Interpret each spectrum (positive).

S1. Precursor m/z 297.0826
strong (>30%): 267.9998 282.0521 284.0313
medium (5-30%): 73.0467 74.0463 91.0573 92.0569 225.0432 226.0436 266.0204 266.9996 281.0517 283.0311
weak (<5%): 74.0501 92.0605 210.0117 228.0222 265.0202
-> Reads as metal adduct ion. Eluted at 159 s. Collision energy 35.

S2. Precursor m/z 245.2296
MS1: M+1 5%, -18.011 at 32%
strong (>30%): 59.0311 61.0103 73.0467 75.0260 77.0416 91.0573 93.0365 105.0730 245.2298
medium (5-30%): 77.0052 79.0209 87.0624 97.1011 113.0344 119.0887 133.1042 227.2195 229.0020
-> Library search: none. Candidate ion formulas, none certain: C15H33S+, score 0.12. Mass differences fit H2O to 227.2195. Eluted at 159 s. Collision energy 35.

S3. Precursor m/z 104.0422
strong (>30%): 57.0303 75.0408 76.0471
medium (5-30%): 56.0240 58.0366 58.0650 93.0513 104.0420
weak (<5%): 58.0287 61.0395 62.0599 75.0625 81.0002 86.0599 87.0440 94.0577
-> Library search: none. No formula scored well. Mass differences fit CO to 76.0471. Eluted at 160 s. Collision energy 35.

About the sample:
Organism or sample type: Homo sapiens
Acquired on: Thermo Orbitrap Fusion Lumos Tribrid
Clinical group: leukemia
Method: reversed-phase positive mode
Material: pre-infusion CD19 CAR-T cells
This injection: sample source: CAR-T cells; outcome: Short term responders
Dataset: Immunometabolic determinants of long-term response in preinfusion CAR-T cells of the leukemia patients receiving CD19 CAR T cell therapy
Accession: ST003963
